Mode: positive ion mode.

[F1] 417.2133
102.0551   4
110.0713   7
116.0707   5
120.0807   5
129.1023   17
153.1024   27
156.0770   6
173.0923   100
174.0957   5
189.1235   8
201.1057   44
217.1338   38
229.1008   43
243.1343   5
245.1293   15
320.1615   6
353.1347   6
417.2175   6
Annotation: Ion C21H29N4O5+, likely [M+H]+ of C21H28N4O5; structure open. A better scan would help confirm this. Eluted at 2.0 min.
Candidates for C21H28N4O5 [M+H]+, with the chance of each: O=C(O)CNC(=O)C1CCCN1C(=O)C(Cc1ccccc1)NC(=O)C1CCCN1, p=0.42 | other, p=0.58
Assigned peaks: 417.2175: C21H29N4O5+ precursor | 320.1615: C16H22N3O4+ (loss of C5H7NO) | 245.1293: C14H17N2O2+ (loss of C7H12N2O3) | 243.1343: C11H19N2O4+ (loss of C10H10N2O) | 229.1008: C18H13+ (loss of C3H16N4O5) | 217.1338: C13H17N2O+ | 189.1235: C8H17N2O3+ | 173.0923: C7H13N2O3+ | 156.0770: C6H10N3O2+ | 153.1024: C8H13N2O+ | 116.0707: C5H10NO2+ | 110.0713: C5H8N3+ | 102.0551: C4H8NO2+

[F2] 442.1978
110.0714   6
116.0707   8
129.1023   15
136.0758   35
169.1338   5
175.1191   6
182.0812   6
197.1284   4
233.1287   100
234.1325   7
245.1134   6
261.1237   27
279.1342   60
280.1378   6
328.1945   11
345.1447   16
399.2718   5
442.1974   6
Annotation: [M+H]+ of C23H27N3O6; a weak lead is Pro-Tyr-Tyr, O=C(O)C(Cc1ccc(O)cc1)NC(=O)C(Cc1ccc(O)cc1)NC(=O)C1CCCN1 or something close to it. Eluted at 2.0 min.
Candidates for C23H27N3O6 [M+H]+, with the chance of each: Pro-Tyr-Tyr, O=C(O)C(Cc1ccc(O)cc1)NC(=O)C(Cc1ccc(O)cc1)NC(=O)C1CCCN1, p=0.38 | other, p=0.62
Assigned peaks: 442.1974: C23H28N3O6+ precursor | 345.1447: C18H21N2O5+ (loss of C5H7NO) | 279.1342: C14H19N2O4+ (loss of C9H9NO2) | 261.1237: C14H17N2O3+ (loss of C9H11NO3) | 245.1134: C10H17N2O5+ (loss of C13H11NO) | 233.1287: C13H17N2O2+ | 197.1284: C10H17N2O2+ | 182.0812: C9H12NO3+ | 169.1338: C9H17N2O+ | 136.0758: C8H10NO+ | 116.0707: C5H10NO2+ | 110.0714: C5H8N3+

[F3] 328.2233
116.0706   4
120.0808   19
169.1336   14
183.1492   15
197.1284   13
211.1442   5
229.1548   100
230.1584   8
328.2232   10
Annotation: [M+H]+ of C16H29N3O4; a weak lead is Diprotin B, CC(C)CC(NC(=O)C1CCCN1C(=O)C(N)C(C)C)C(=O)O or something close to it. Eluted at 2.0 min.
Candidates for C16H29N3O4 [M+H]+, with the chance of each: Diprotin B, CC(C)CC(NC(=O)C1CCCN1C(=O)C(N)C(C)C)C(=O)O, p=0.39 | CCC(C)C(NC(=O)C1CCCN1C(=O)C(N)C(C)C)C(=O)O, p=0.31 | other, p=0.30
Assigned peaks: 328.2232: C16H30N3O4+ precursor | 229.1548: C11H21N2O3+ (loss of C5H9NO) | 211.1442: C11H19N2O2+ (loss of C5H11NO2) | 197.1284: C10H17N2O2+ (loss of C6H13NO2) | 183.1492: C10H19N2O+ (loss of C6H11NO3) | 169.1336: C9H17N2O+ (loss of C7H13NO3) | 116.0706: C5H10NO2+

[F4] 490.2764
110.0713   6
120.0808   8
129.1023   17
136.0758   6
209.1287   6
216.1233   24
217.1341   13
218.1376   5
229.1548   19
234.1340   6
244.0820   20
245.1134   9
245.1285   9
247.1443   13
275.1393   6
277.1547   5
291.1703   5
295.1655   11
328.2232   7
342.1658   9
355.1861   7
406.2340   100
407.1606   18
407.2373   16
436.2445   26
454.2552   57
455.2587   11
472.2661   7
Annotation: Tentative composition C22H40N3O9+. Eluted at 2.0 min.
Assigned peaks: 472.2661: C22H38N3O8+ (loss of H2O) | 454.2552: C22H36N3O7+ (loss of 2 H2O) | 436.2445: C22H34N3O6+ (loss of 3 H2O) | 406.2340: C21H32N3O5+ (loss of CH8O4) | 355.1861: C17H27N2O6+ (loss of C5H13NO3) | 342.1658: C15H24N3O6+ (loss of C7H16O3) | 328.2232: C16H30N3O4+ (loss of C6H10O5) | 295.1655: C15H23N2O4+ (loss of C7H17NO5) | 247.1443: C14H19N2O2+ | 245.1285: C14H17N2O2+ | 245.1134: C10H17N2O5+ | 244.0820: C10H14NO6+ | 234.1340: C10H20NO5+ | 229.1548: C11H21N2O3+ | 217.1341: C13H17N2O+ | 216.1233: C10H18NO4+ | 209.1287: C11H17N2O2+ | 136.0758: C8H10NO+ | 110.0713: C5H8N3+

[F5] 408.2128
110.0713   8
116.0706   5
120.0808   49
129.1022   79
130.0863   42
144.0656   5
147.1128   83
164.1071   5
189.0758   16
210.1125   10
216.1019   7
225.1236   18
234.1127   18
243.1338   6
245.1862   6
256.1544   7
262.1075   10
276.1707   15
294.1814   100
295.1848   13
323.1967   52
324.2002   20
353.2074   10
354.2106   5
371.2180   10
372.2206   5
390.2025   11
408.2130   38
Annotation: Ion C20H30N3O6+, likely [M+H]+ of C20H29N3O6; structure open. Eluted at 2.0 min.
Assigned peaks: 408.2130: C20H30N3O6+ precursor | 390.2025: C20H28N3O5+ (loss of H2O) | 353.2074: C18H29N2O5+ (loss of C2HNO) | 323.1967: C17H27N2O4+ (loss of C3H3NO2) | 294.1814: C15H24N3O3+ (loss of C5H6O3) | 276.1707: C15H22N3O2+ (loss of C5H8O4) | 262.1075: C14H16NO4+ (loss of C6H14N2O2) | 256.1544: C13H22NO4+ (loss of C7H8N2O2) | 245.1862: C12H25N2O3+ (loss of C8H5NO3) | 243.1338: C11H19N2O4+ (loss of C9H11NO2) | 234.1127: C13H16NO3+ (loss of C7H14N2O3) | 225.1236: C11H17N2O3+ (loss of C9H13NO3) | 216.1019: C13H14NO2+ (loss of C7H16N2O4) | 210.1125: C11H16NO3+ (loss of C9H14N2O3) | 189.0758: C8H13O5+ | 164.1071: C10H14NO+ | 147.1128: C6H15N2O2+ | 144.0656: C6H10NO3+ | 130.0863: C6H12NO2+ | 116.0706: C5H10NO2+ | 110.0713: C5H8N3+

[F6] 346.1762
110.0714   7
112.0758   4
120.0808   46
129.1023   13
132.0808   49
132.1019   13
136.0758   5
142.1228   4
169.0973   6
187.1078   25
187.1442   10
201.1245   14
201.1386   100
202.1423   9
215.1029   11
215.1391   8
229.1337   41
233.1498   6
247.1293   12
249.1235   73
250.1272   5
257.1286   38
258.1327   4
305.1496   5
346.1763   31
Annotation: Tentative composition C18H24N3O4+. Another ion of the same compound would help confirm this. Eluted at 2.1 min.
Assigned peaks: 346.1763: C18H24N3O4+ precursor | 305.1496: C16H21N2O4+ (loss of C2H3N) | 257.1286: C15H17N2O2+ (loss of C3H7NO2) | 249.1235: C13H17N2O3+ (loss of C5H7NO) | 229.1337: C14H17N2O+ (loss of C4H7NO3) | 215.1391: C10H19N2O3+ (loss of C8H5NO) | 215.1029: C9H15N2O4+ (loss of C9H9N) | 201.1386: C13H17N2+ (loss of C5H7NO4) | 201.1245: C9H17N2O3+ (loss of C9H7NO) | 187.1442: C9H19N2O2+ (loss of C9H5NO2) | 187.1078: C8H15N2O3+ (loss of C10H9NO) | 169.0973: C8H13N2O2+ (loss of C10H11NO2) | 142.1228: C8H16NO+ | 136.0758: C8H10NO+ | 132.1019: C6H14NO2+ | 132.0808: C9H10N+ | 112.0758: C6H10NO+ | 110.0714: C5H8N3+

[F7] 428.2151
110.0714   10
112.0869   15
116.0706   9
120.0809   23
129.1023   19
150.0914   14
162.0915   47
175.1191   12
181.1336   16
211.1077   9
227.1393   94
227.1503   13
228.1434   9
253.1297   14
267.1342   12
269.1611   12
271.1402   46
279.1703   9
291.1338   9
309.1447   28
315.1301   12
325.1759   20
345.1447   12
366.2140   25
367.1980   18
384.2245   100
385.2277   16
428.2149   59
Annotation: Tentative composition C21H31N3NaO5+. Another ion of the same compound would help confirm this. Eluted at 2.1 min.
Assigned peaks: 428.2149: C21H31N3NaO5+ precursor | 384.2245: C20H31N3NaO3+ (loss of CO2) | 345.1447: C18H21N2O5+ (loss of C3H10NNa) | 325.1759: C16H25N2O5+ (loss of C5H6NNa) | 309.1447: C15H21N2O5+ (loss of C6H10NNa) | 291.1338: C15H19N2O4+ (loss of C6H12NNaO) | 279.1703: C15H23N2O3+ (loss of C6H8NNaO2) | 267.1342: C13H19N2O4+ (loss of C8H12NNaO) | 227.1393: C11H19N2O3+ | 211.1077: C10H15N2O3+ | 181.1336: C10H17N2O+ | 162.0915: C10H12NO+ | 150.0914: C9H12NO+ | 116.0706: C5H10NO2+ | 112.0869: C5H10N3+ | 110.0714: C5H8N3+

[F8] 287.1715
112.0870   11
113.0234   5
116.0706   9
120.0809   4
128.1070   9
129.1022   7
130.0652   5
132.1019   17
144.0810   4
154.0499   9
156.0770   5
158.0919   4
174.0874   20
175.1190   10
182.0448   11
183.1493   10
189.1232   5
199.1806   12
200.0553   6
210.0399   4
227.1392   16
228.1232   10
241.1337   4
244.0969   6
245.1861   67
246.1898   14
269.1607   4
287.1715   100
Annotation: Ion C12H23N4O4+, likely [M+H]+ of C12H22N4O4; structure open. Likely class: Carboxylic acids and derivatives. A better scan would help confirm this. Eluted at 2.1 min.
Assigned peaks: 287.1715: C12H23N4O4+ precursor | 269.1607: C12H21N4O3+ (loss of H2O) | 228.1232: C11H18NO4+ (loss of CH5N3) | 227.1392: C11H19N2O3+ (loss of CH4N2O) | 199.1806: C11H23N2O+ (loss of CN2O3) | 189.1232: C8H17N2O3+ (loss of C4H6N2O) | 183.1493: C10H19N2O+ (loss of C2H4N2O3) | 175.1190: C6H15N4O2+ (loss of C6H8O2) | 174.0874: C6H12N3O3+ (loss of C6H11NO) | 158.0919: C6H12N3O2+ (loss of C6H11NO2) | 156.0770: C6H10N3O2+ (loss of C6H13NO2) | 154.0499: C7H8NO3+ (loss of C5H15N3O) | 144.0810: C10H10N+ (loss of C2H13N3O4) | 132.1019: C6H14NO2+ (loss of C6H9N3O2) | 130.0652: C9H8N+ (loss of C3H15N3O4) | 128.1070: C7H14NO+ (loss of C5H9N3O3) | 116.0706: C5H10NO2+ (loss of C7H13N3O2) | 113.0234: C5H5O3+ (loss of C7H18N4O) | 112.0870: C5H10N3+ (loss of C7H13NO4)

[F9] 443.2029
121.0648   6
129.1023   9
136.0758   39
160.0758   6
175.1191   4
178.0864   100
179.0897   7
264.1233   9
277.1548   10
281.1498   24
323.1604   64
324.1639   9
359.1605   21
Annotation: Ion C20H31N2O9+, likely [M+H]+ of C20H30N2O9; structure open. Eluted at 2.1 min.
Assigned peaks: 359.1605: C19H23N2O5+ (loss of CH8O4) | 323.1604: C16H23N2O5+ (loss of C4H8O4) | 281.1498: C14H21N2O4+ (loss of C6H10O5) | 277.1548: C15H21N2O3+ (loss of C5H10O6) | 264.1233: C14H18NO4+ (loss of C6H13NO5) | 178.0864: C10H12NO2+ | 160.0758: C10H10NO+ | 136.0758: C8H10NO+ | 121.0648: C8H9O+

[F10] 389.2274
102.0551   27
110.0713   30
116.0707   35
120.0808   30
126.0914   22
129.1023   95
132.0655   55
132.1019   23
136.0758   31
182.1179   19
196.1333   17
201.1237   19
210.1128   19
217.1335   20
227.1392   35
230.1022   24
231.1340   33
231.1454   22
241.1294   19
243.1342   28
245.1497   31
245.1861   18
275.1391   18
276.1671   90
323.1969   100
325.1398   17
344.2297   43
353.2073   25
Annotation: Ion C18H33N2O7+, likely [M+H]+ of C18H32N2O7; structure open. Eluted at 2.1 min.
Assigned peaks: 353.2073: C18H29N2O5+ (loss of 2 H2O) | 323.1969: C17H27N2O4+ (loss of CH6O3) | 275.1391: C15H19N2O3+ (loss of C3H14O4) | 245.1861: C12H25N2O3+ (loss of C6H8O4) | 245.1497: C11H21N2O4+ (loss of C7H12O3) | 243.1342: C11H19N2O4+ (loss of C7H14O3) | 231.1340: C10H19N2O4+ (loss of C8H14O3) | 230.1022: C10H16NO5+ (loss of C8H17NO2) | 227.1392: C11H19N2O3+ (loss of C7H14O4) | 210.1128: C11H16NO3+ (loss of C7H17NO4) | 201.1237: C9H17N2O3+ (loss of C9H16O4) | 196.1333: C11H18NO2+ (loss of C7H15NO5) | 182.1179: C10H16NO2+ | 136.0758: C8H10NO+ | 132.1019: C6H14NO2+ | 132.0655: C5H10NO3+ | 126.0914: C7H12NO+ | 116.0707: C5H10NO2+ | 102.0551: C4H8NO2+

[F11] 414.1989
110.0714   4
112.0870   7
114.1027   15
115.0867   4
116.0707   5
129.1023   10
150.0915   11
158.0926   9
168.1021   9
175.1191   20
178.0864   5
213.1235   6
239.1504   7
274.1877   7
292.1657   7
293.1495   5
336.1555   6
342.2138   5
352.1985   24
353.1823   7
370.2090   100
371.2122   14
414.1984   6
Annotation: Tentative composition C17H28N5O7+. The call may need more than this one scan. Eluted at 2.1 min.
Assigned peaks: 414.1984: C17H28N5O7+ precursor | 370.2090: C16H28N5O5+ (loss of CO2) | 353.1823: C16H25N4O5+ (loss of CH3NO2) | 352.1985: C16H26N5O4+ (loss of CH2O3) | 342.2138: C15H28N5O4+ (loss of C2O3) | 336.1555: C16H22N3O5+ (loss of CH6N2O2) | 293.1495: C15H21N2O4+ (loss of C2H7N3O3) | 292.1657: C15H22N3O3+ (loss of C2H6N2O4) | 274.1877: C11H24N5O3+ (loss of C6H4O4) | 239.1504: C11H19N4O2+ (loss of C6H9NO5) | 213.1235: C10H17N2O3+ | 178.0864: C10H12NO2+ | 175.1191: C6H15N4O2+ | 168.1021: C9H14NO2+ | 158.0926: C6H12N3O2+ | 150.0915: C9H12NO+ | 116.0707: C5H10NO2+ | 115.0867: C5H11N2O+ | 114.1027: C5H12N3+ | 112.0870: C5H10N3+ | 110.0714: C5H8N3+

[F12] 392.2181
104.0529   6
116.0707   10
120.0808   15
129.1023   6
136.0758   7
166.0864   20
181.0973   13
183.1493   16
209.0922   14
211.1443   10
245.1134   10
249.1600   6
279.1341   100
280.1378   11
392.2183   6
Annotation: [M+H]+ of C20H29N3O5; a weak lead is Ile-Pro-Tyr, CCC(C)C(N)C(=O)N1CCCC1C(=O)NC(Cc1ccc(O)cc1)C(=O)O or something close to it. Eluted at 2.1 min.
Candidates for C20H29N3O5 [M+H]+, with the chance of each: Ile-Pro-Tyr, CCC(C)C(N)C(=O)N1CCCC1C(=O)NC(Cc1ccc(O)cc1)C(=O)O, p=0.15 | Leu-Pro-Tyr, CC(C)CC(N)C(=O)N1CCCC1C(=O)NC(Cc1ccc(O)cc1)C(=O)O, p=0.11 | other, p=0.74
Assigned peaks: 392.2183: C20H30N3O5+ precursor | 279.1341: C14H19N2O4+ (loss of C6H11NO) | 249.1600: C14H21N2O2+ (loss of C6H9NO3) | 245.1134: C10H17N2O5+ (loss of C10H13N) | 211.1443: C11H19N2O2+ (loss of C9H11NO3) | 209.0922: C10H13N2O3+ (loss of C10H17NO2) | 183.1493: C10H19N2O+ | 181.0973: C9H13N2O2+ | 166.0864: C9H12NO2+ | 136.0758: C8H10NO+ | 116.0707: C5H10NO2+

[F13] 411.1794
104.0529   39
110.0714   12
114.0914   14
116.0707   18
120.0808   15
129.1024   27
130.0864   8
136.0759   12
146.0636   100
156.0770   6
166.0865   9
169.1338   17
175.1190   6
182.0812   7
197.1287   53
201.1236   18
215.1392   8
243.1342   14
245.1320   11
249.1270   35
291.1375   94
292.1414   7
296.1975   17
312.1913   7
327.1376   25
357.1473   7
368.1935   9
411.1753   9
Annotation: Ion C16H31N2O8S+, likely [M+H]+ of C16H30N2O8S; structure open. Eluted at 2.2 min.
Assigned peaks: 411.1753: C16H31N2O8S+ precursor | 357.1473: C16H25N2O5S+ (loss of 3 H2O) | 327.1376: C15H23N2O4S+ (loss of CH8O4) | 291.1375: C12H23N2O4S+ (loss of C4H8O4) | 249.1270: C10H21N2O3S+ (loss of C6H10O5) | 245.1320: C11H21N2O2S+ (loss of C5H10O6) | 243.1342: C11H19N2O4+ (loss of C5H12O4S) | 215.1392: C10H19N2O3+ (loss of C6H12O5S) | 201.1236: C9H17N2O3+ | 197.1287: C10H17N2O2+ | 182.0812: C9H12NO3+ | 169.1338: C9H17N2O+ | 166.0865: C9H12NO2+ | 146.0636: C6H12NOS+ | 136.0759: C8H10NO+ | 130.0864: C6H12NO2+ | 116.0707: C5H10NO2+ | 114.0914: C6H12NO+ | 104.0529: C4H10NS+

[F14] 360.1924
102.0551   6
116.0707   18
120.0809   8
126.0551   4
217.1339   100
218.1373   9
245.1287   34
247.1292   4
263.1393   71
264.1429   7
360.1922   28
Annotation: Likely Phe-Pro-Pro, NC(Cc1ccccc1)C(=O)N1CCCC1C(=O)N1CCCC1C(=O)O or a close isomer (C19H25N3O4, [M+H]+). Eluted at 2.2 min.
Candidates for C19H25N3O4 [M+H]+, with the chance of each: Phe-Pro-Pro, NC(Cc1ccccc1)C(=O)N1CCCC1C(=O)N1CCCC1C(=O)O, p=0.71 | Pro-Phe-Pro, O=C(NC(Cc1ccccc1)C(=O)N1CCCC1C(=O)O)C1CCCN1, p=0.06 | other, p=0.23
Assigned peaks: 360.1922: C19H26N3O4+ precursor | 263.1393: C14H19N2O3+ (loss of C5H7NO) | 245.1287: C14H17N2O2+ (loss of C5H9NO2) | 217.1339: C13H17N2O+ (loss of C6H9NO3) | 126.0551: C6H8NO2+ | 116.0707: C5H10NO2+ | 102.0551: C4H8NO2+

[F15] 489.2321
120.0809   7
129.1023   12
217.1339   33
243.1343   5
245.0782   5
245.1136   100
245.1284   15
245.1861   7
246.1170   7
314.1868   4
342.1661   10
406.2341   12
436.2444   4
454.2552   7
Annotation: Unassigned. Eluted at 2.2 min.

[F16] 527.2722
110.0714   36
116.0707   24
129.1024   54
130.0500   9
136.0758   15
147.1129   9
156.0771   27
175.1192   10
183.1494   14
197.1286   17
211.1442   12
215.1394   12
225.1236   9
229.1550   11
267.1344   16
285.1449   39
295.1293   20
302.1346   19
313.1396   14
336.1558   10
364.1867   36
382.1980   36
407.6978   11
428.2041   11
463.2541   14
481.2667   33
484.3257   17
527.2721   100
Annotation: Precursor loses CH2O2 to 481.2667. Fragments with one fitting formula: 156.0771 C6H10N3O2+, 147.1129 C6H15N2O2+, 136.0758 C8H10NO+, 130.0500 C5H8NO3+, 116.0707 C5H10NO2+, 110.0714 C5H8N3+. Often a marker: 136.0758 (tyrosine immonium), 110.0714 (histidine immonium); isomers are possible. Tentative formulas, best first: C24H39N4O9+ 0.24. Eluted at 2.2 min.

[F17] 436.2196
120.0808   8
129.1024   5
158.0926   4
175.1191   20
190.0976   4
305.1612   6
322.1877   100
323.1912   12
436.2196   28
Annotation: Tentative composition C20H30N5O6+. Eluted at 2.2 min.
Assigned peaks: 436.2196: C20H30N5O6+ precursor | 322.1877: C15H24N5O3+ (loss of C5H6O3) | 305.1612: C15H21N4O3+ (loss of C5H9NO3) | 190.0976: C10H12N3O+ | 175.1191: C6H15N4O2+ | 158.0926: C6H12N3O2+

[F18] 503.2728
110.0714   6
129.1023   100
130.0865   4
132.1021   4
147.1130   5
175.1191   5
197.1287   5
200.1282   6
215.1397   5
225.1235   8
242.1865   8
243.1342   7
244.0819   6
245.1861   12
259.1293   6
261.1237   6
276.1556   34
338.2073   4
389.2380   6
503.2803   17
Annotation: Ion C22H39N4O9+, likely [M+H]+ of C22H38N4O9; structure open. Eluted at 2.2 min.
Assigned peaks: 338.2073: C17H28N3O4+ (loss of C5H11NO5) | 276.1556: C11H22N3O5+ | 261.1237: C14H17N2O3+ | 259.1293: C11H19N2O5+ | 245.1861: C12H25N2O3+ | 244.0819: C10H14NO6+ | 243.1342: C11H19N2O4+ | 242.1865: C12H24N3O2+ | 225.1235: C11H17N2O3+ | 215.1397: C10H19N2O3+ | 200.1282: C10H18NO3+ | 197.1287: C10H17N2O2+ | 175.1191: C6H15N4O2+ | 147.1130: C6H15N2O2+ | 132.1021: C6H14NO2+ | 130.0865: C6H12NO2+ | 110.0714: C5H8N3+

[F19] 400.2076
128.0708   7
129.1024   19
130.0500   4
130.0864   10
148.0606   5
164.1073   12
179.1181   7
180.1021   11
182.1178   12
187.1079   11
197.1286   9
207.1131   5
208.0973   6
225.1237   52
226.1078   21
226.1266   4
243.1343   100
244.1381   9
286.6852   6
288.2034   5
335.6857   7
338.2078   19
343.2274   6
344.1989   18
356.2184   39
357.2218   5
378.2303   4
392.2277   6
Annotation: Ion C18H30N3O7+, likely [M+H]+ of C18H29N3O7; structure open. A better scan would help confirm this. Eluted at 2.2 min.
Candidates for C18H29N3O7 [M+H]+, with the chance of each: CC(=O)N1CCCC1C(=O)NC(CC(C)C)C(=O)NC(CCC(=O)O)C(=O)O (in silico), p=0.04 | COC(=O)C(NC(=O)C(CCC(=O)O)NC(=O)C1CCCN1C(C)=O)C(C)C (in silico), p=0.03 | CC(=O)N1CCCC1C(=O)NC(CCC(=O)O)C(=O)NC(CC(C)C)C(=O)O (in silico), p=0.03 | other, p=0.90
Assigned peaks: 356.2184: C17H30N3O5+ (loss of CO2) | 338.2078: C17H28N3O4+ (loss of CH2O3) | 243.1343: C11H19N2O4+ (loss of C7H11NO3) | 226.1078: C11H16NO4+ (loss of C7H14N2O3) | 225.1237: C11H17N2O3+ (loss of C7H13NO4) | 208.0973: C11H14NO3+ (loss of C7H16N2O4) | 207.1131: C11H15N2O2+ (loss of C7H15NO5) | 197.1286: C10H17N2O2+ | 187.1079: C8H15N2O3+ | 182.1178: C10H16NO2+ | 180.1021: C10H14NO2+ | 179.1181: C10H15N2O+ | 164.1073: C10H14NO+ | 148.0606: C5H10NO4+ | 130.0864: C6H12NO2+ | 130.0500: C5H8NO3+ | 128.0708: C6H10NO2+

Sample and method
Species: Pseudomonas sp. GM60
MS platform: Q Exactive
Study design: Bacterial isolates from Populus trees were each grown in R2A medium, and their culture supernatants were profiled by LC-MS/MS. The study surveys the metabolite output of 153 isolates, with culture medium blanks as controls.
Preparation in this study: Culture supernatant dried, extracted with methanol:water 1:1; reverse phase C18 LC-MS/MS on Q Exactive, positive electrospray ionization.
Method: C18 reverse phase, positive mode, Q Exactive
Extract: methanol-water (1:1)
Material: culture supernatant
Strain: Pseudomonas sp. GM60
Medium: R2A
Data set: Populus trees 153 microbial isolates
Keywords: Populus tree, Plant-microbiome
